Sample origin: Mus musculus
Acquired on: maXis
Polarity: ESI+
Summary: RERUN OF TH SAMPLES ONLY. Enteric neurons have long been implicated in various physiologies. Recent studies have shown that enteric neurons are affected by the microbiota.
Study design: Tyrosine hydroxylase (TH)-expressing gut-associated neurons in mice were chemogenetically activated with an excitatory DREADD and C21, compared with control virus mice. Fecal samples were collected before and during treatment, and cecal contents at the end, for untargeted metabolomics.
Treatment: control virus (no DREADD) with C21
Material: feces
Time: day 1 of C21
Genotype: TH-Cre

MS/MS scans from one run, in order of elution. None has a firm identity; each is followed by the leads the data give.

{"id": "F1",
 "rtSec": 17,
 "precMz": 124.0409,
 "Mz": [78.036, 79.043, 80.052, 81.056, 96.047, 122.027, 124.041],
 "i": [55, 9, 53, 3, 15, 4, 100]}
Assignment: [M+H]+ of C6H5NO2, probably nicotinic acid, O=C(O)c1cccnc1. Likely class: Pyridines and derivatives. Confidence 0.89.
Chance of each structure for C6H5NO2 [M+H]+: nicotinic acid, O=C(O)c1cccnc1 0.89; other 0.11
Peak assignments: 124.041 C6H6NO2+ (precursor); 96.047 C5H6NO+ (CO lost); 80.052 C5H6N+ (CO2 lost); 78.036 C5H4N+ (CH2O2 lost)

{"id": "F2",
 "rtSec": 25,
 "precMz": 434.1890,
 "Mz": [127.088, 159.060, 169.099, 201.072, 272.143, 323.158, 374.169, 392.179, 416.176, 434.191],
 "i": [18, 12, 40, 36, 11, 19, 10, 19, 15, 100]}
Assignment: Likely formula C17H31N5O4S2 ([M+H]+, ion C17H32N5O4S2+). Likely class: Carboxylic acids and derivatives. Confidence 0.84.
Peak assignments: 434.191 C17H32N5O4S2+ (precursor); 392.179 C15H30N5O3S2+ (C2H2O lost); 374.169 C15H28N5O2S2+ (C2H4O2 lost); 169.099 C8H13N2O2+; 159.060 C6H11N2OS+; 127.088 C6H11N2O+

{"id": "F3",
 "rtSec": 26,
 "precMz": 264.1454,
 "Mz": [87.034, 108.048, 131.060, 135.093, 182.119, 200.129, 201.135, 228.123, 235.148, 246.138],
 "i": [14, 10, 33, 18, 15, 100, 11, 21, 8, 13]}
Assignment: Tentative composition C11H22NO6+. Confidence 0.52.
Peak assignments: 246.138 C11H20NO5+ (H2O lost); 200.129 C10H18NO3+ (CH2O2 + H2O lost); 182.119 C10H16NO2+ (CH6O4 lost)

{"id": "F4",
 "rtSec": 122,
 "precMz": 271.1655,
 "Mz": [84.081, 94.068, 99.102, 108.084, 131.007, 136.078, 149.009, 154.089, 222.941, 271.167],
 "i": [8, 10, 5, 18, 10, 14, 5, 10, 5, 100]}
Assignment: Tentative composition C13H23N2O4+.

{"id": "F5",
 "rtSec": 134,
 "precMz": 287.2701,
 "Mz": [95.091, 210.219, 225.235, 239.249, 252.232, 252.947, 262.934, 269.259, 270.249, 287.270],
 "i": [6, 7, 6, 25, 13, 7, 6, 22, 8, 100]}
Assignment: Composition C16H35N2O2+; not identified further. A better scan would help confirm this. Confidence 0.94.
Peak assignments: 287.270 C16H35N2O2+ (precursor); 270.249 C16H32NO2+ (NH3 lost); 269.259 C16H33N2O+ (H2O lost); 239.249 C15H31N2+ (CH4O2 lost); 225.235 C14H29N2+ (C2H6O2 lost)

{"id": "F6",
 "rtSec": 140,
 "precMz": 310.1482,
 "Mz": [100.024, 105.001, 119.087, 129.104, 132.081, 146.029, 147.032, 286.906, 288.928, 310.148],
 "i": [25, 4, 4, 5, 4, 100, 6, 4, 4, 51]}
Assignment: Tentative composition C16H24NO3S+. Confidence 0.56.
Chance of each structure for C16H23NO3S [M+H]+: CCC(C)(C)c1ccc(OCC2NC(C(=O)O)CS2)cc1 0.10; Cc1ccc(C(C)(C)C)c(OCC2NC(C(=O)O)CS2)c1 0.08; other 0.82
Peak assignments: 310.148 C16H24NO3S+ (precursor); 146.029 C5H8NO2S+ (C11H16O lost); 132.081 C9H10N+ (C7H14O3S lost); 119.087 C9H11+ (C7H13NO3S lost); 105.001 C3H5O2S+; 100.024 C4H6NS+

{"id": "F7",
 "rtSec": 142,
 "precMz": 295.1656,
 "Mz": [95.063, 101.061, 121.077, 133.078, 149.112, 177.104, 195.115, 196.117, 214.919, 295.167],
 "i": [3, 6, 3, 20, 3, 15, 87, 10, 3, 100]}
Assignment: Tentative composition C15H23N2O4+. Confidence 0.61.
Peak assignments: 295.167 C15H23N2O4+ (precursor); 195.115 C10H15N2O2+ (C5H8O2 lost); 177.104 C10H13N2O+ (C5H10O3 lost); 133.078 C8H9N2+ (C7H14O4 lost); 101.061 C5H9O2+ (C10H14N2O2 lost)

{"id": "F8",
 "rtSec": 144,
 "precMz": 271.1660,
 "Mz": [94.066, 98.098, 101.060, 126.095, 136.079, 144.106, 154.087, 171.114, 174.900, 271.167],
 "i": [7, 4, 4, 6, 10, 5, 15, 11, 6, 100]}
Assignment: Likely formula C13H22N2O4 ([M+H]+, ion C13H23N2O4+). Confidence 0.75.
Chance of each structure for C13H22N2O4 [M+H]+: O=C(O)CCCCN=CCC=NCCCCC(=O)O (in silico) 0.10; other 0.90
Peak assignments: 271.167 C13H23N2O4+ (precursor); 171.114 C8H15N2O2+ (C5H8O2 lost); 154.087 C8H12NO2+ (C5H11NO2 lost); 136.079 C8H10NO+ (C5H13NO3 lost); 126.095 C7H12NO+ (C6H11NO3 lost); 101.060 C5H9O2+ (C8H14N2O2 lost); 98.098 C6H12N+ (C7H11NO4 lost); 94.066 C6H8N+ (C7H15NO4 lost)

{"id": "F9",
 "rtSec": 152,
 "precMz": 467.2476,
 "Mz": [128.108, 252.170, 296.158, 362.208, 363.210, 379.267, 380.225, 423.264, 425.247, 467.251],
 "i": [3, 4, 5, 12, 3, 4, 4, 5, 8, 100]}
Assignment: Likely formula C22H34N4O7 ([M+H]+, ion C22H35N4O7+). Likely class: Carboxylic acids and derivatives. A better scan would help confirm this. Confidence 0.72.
Chance of each structure for C22H34N4O7 [M+H]+: CC(=O)NC(CCCCN=c1ccn(CCCCC(NC(C)=O)C(=O)O)c(C)c1O)C(=O)O 0.10; other 0.90
Peak assignments: 467.251 C22H35N4O7+ (precursor); 425.247 C20H33N4O6+ (C2H2O lost); 423.264 C21H35N4O5+ (CO2 lost); 379.267 C21H35N2O4+ (CN2O3 lost); 128.108 C7H14NO+

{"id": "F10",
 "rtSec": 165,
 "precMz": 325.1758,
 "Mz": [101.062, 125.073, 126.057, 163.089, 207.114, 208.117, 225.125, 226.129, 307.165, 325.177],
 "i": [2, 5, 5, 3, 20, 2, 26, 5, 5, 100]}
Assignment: Likely formula C16H24N2O5 ([M+H]+, ion C16H25N2O5+). A better scan would help confirm this. Confidence 0.72.
Peak assignments: 325.177 C16H25N2O5+ (precursor); 307.165 C16H23N2O4+ (H2O lost); 225.125 C11H17N2O3+ (C5H8O2 lost); 207.114 C11H15N2O2+ (C5H10O3 lost); 163.089 C9H11N2O+ (C7H14O4 lost); 126.057 C6H8NO2+ (C10H17NO3 lost); 125.073 C6H9N2O+; 101.062 C5H9O2+

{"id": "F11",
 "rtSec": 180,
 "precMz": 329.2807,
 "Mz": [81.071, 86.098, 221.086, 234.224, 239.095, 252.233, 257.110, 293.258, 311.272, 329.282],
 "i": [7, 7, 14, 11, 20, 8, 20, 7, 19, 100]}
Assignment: Composition C18H37N2O3+; not identified further. A better scan would help confirm this.

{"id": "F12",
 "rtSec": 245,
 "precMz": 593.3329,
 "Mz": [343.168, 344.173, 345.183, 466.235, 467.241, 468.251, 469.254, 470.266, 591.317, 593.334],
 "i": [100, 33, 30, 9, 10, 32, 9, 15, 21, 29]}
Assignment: Likely formula C33H44N4O6 ([M+H]+, ion C33H45N4O6+). Likely class: Tetrapyrroles and derivatives. Confidence 0.87.
Chance of each structure for C33H44N4O6 [M+H]+: CCC1=C(C)C(=O)NC1CC1=NC(=Cc2[nH]c(CC3NC(=O)C(CC)C3C)c(C)c2CCC(=O)O)C(CCC(=O)O)=C1C (in silico) 0.12; CCC=C(C)C(Cc1[nH]c(C=C2N=C(CC3NC(=O)C(C)=C3CC)C(C)=C2CCC(=O)O)c(CCC(=O)O)c1C)NC=O 0.04; other 0.84
Peak assignments: 593.334 C33H45N4O6+ (precursor); 470.266 C26H36N3O5+ (C7H9NO lost); 468.251 C26H34N3O5+ (C7H11NO lost); 467.241 C30H31N2O3+ (C3H14N2O3 lost); 466.235 C26H32N3O5+ (C7H13NO lost)

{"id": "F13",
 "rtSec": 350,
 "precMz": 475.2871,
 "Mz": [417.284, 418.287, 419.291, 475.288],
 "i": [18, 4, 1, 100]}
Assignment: Tentatively CCCCCCCCOCCOCCOCCOCCOCCOCCOCC(=O)O (C22H44O9, [M+Na]+). A better scan would help confirm this. Confidence 0.57.
Chance of each structure for C22H44O9 [M+Na]+: CCCCCCCCOCCOCCOCCOCCOCCOCCOCC(=O)O 0.57; other 0.43
Peak assignments: 475.288 C22H44NaO9+ (precursor); 417.284 C20H42NaO7+ (C2H2O2 lost)

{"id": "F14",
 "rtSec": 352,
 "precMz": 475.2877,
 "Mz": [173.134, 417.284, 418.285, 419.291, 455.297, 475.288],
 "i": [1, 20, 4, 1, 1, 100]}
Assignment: Tentatively CCCCCCCCOCCOCCOCCOCCOCCOCCOCC(=O)O (C22H44O9, [M+Na]+). Confidence 0.62.
Chance of each structure for C22H44O9 [M+Na]+: CCCCCCCCOCCOCCOCCOCCOCCOCCOCC(=O)O 0.62; other 0.38
Peak assignments: 475.288 C22H44NaO9+ (precursor); 417.284 C20H42NaO7+ (C2H2O2 lost)

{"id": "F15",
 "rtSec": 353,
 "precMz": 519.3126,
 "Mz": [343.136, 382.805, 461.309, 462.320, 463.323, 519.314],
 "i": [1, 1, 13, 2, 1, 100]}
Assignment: Tentatively CCCCCCCCOCCOCCOCCOCCOCCOCCOCCOCC(=O)O (C24H48O10, [M+Na]+). Likely class: Carboxylic acids and derivatives. Confidence 0.60.
Chance of each structure for C24H48O10 [M+Na]+: CCCCCCCCOCCOCCOCCOCCOCCOCCOCCOCC(=O)O 0.60; other 0.40
Peak assignments: 519.314 C24H48NaO10+ (precursor); 461.309 C22H46NaO8+ (C2H2O2 lost)

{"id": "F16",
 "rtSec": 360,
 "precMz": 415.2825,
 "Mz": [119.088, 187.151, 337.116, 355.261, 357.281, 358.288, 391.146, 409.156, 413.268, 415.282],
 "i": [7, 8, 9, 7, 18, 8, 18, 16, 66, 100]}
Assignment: Composition C24H40NaO4+; not identified further. A better scan would help confirm this.

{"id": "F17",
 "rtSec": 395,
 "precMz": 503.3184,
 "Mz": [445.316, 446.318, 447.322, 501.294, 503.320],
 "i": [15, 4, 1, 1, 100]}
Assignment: Likely formula C24H48O9 ([M+Na]+, ion C24H48NaO9+). Confidence 0.72.
Chance of each structure for C24H48O9 [M+Na]+: CCCCCCCCCCOCCOCCOCCOCCOCCOCCOCC(=O)O 0.45; other 0.55

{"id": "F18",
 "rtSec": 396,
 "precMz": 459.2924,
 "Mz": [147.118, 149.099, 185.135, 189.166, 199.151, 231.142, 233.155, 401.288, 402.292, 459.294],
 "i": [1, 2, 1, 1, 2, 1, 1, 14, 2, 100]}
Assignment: Formula candidates: C31H39O3+ 0.19.

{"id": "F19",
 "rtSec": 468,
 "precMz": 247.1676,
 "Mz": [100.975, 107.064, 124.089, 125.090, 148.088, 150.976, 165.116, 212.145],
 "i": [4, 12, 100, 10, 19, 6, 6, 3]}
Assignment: Tentative composition C12H19N6+. Confidence 0.74.
Peak assignments: 165.116 C8H13N4+ (C4H6N2 lost); 148.088 C8H10N3+ (C4H9N3 lost); 124.089 C6H10N3+ (C6H9N3 lost)

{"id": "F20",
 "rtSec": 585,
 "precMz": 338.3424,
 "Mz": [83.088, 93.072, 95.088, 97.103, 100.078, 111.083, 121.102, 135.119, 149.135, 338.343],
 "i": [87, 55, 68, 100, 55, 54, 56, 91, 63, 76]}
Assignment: Likely formula C22H43NO ([M+H]+, ion C22H44NO+). Likely class: Fatty Acyls. Confidence 0.96.
Peak assignments: 338.343 C22H44NO+ (precursor); 149.135 C11H17+ (C11H27NO lost); 135.119 C10H15+; 121.102 C9H13+; 111.083 C7H11O+; 100.078 C5H10NO+; 97.103 C7H13+; 95.088 C7H11+; 93.072 C7H9+; 83.088 C6H11+

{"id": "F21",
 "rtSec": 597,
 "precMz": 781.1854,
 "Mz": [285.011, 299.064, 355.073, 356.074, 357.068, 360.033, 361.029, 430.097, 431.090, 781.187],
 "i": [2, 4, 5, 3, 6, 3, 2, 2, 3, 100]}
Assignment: Reads as siloxane background ion. Confidence 0.95.

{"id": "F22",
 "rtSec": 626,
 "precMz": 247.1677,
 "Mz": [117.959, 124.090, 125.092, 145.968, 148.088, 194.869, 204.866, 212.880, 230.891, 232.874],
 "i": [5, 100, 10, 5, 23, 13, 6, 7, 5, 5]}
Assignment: Tentative composition C12H19N6+. A better scan would help confirm this. Confidence 0.76.
Peak assignments: 148.088 C8H10N3+ (C4H9N3 lost); 124.090 C6H10N3+ (C6H9N3 lost)

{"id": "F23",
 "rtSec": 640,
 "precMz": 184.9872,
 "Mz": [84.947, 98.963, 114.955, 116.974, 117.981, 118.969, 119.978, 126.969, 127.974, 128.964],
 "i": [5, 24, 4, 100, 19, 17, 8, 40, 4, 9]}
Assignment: Reads as inorganic or metal-containing ion. Confidence 0.80.

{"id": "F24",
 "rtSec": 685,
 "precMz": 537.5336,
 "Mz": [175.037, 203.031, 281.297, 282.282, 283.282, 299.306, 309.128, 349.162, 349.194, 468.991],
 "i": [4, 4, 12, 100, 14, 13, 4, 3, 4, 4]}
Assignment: [M+H]+ of C34H68N2O2; a weak lead is N-[2-(hexadecanoylamino)ethyl]hexadecanamide, CCCCCCCCCCCCCCCC(=O)NCCNC(=O)CCCCCCCCCCCCCCC or something close to it. Likely class: Fatty Acyls. A better scan would help confirm this. Confidence 0.53.
Chance of each structure for C34H68N2O2 [M+H]+: N-[2-(hexadecanoylamino)ethyl]hexadecanamide, CCCCCCCCCCCCCCCC(=O)NCCNC(=O)CCCCCCCCCCCCCCC 0.53; other 0.47
Peak assignments: 299.306 C18H39N2O+; 282.282 C18H36NO+; 281.297 C18H37N2+

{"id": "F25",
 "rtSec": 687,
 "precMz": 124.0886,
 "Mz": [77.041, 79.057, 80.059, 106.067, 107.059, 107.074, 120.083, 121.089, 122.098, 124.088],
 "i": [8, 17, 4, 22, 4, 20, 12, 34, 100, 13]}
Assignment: Tentative composition C6H10N3+. A better scan would help confirm this. Much of the strong signal is not assigned to this ion.

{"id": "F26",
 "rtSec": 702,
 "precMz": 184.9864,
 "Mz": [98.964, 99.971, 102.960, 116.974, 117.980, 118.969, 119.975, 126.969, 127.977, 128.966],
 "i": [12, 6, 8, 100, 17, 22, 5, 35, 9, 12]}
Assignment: Reads as inorganic or metal-containing ion. Confidence 0.80.

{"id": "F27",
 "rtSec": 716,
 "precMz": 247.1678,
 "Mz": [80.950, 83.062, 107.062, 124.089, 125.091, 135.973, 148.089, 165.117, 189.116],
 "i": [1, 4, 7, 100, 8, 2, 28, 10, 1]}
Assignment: Tentative composition C12H19N6+. Confidence 0.74.
Peak assignments: 165.117 C8H13N4+ (C4H6N2 lost); 148.089 C8H10N3+ (C4H9N3 lost); 124.089 C6H10N3+ (C6H9N3 lost); 107.062 C6H7N2+ (C6H12N4 lost)

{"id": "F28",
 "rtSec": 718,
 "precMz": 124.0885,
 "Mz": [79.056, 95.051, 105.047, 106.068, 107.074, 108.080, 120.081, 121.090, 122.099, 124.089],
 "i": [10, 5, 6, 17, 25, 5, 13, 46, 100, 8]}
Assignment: Tentative composition C6H10N3+. A better scan would help confirm this. Much of the strong signal is not assigned to this ion.

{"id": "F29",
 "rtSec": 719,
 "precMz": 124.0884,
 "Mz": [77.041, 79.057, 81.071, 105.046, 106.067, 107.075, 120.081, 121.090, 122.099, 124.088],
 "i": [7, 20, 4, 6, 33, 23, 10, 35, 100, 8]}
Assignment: Tentative composition C6H10N3+. A better scan would help confirm this. Much of the strong signal is not assigned to this ion.

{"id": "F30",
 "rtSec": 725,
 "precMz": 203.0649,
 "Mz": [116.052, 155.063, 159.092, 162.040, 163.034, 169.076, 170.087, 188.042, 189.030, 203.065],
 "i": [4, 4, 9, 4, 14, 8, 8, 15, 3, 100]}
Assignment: Tentative composition C11H11N2S+. Confidence 0.53.
Chance of each structure: 1,6-dimethyl-[1,3]thiazolo[3,2-a]benzimidazole, Cc1ccc2c(c1)nc1scc(C)n12 as [M+H]+ 0.17; Cc1ccc2nc3scc(C)n3c2c1 as [M+H]+ (in silico) 0.07; 1,4-dimethyl-[1,3]thiazolo[3,2-a]benzimidazol-4-ium, Cc1csc2n1c1ccccc1[n+]2C as [M]+ 0.03; other 0.73
Peak assignments: 203.065 C11H11N2S+ (precursor); 169.076 C11H9N2+ (H2S lost); 163.034 C8H7N2S+ (C3H4 lost); 162.040 C9H8NS+ (C2H3N lost); 159.092 C10H11N2+ (CS lost); 155.063 C10H7N2+ (CH4S lost)

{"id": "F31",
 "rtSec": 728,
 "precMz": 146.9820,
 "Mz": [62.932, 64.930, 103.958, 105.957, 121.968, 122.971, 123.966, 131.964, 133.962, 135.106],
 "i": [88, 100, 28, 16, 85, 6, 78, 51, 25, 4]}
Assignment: Reads as inorganic or metal-containing ion. Confidence 0.80.

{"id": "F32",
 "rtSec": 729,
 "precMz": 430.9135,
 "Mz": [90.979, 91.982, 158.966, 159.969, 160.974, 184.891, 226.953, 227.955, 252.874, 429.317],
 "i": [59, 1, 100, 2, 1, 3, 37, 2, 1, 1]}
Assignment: Reads as inorganic or metal-containing ion. Confidence 0.80.

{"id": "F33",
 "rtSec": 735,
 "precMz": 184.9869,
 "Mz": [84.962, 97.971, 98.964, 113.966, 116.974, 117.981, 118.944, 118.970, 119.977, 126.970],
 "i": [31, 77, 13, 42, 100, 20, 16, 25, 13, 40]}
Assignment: Reads as inorganic or metal-containing ion. Confidence 0.80.

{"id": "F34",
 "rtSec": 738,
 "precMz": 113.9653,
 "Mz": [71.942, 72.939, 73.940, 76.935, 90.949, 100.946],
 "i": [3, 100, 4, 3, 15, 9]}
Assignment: Reads as inorganic or metal-containing ion. Confidence 0.80.
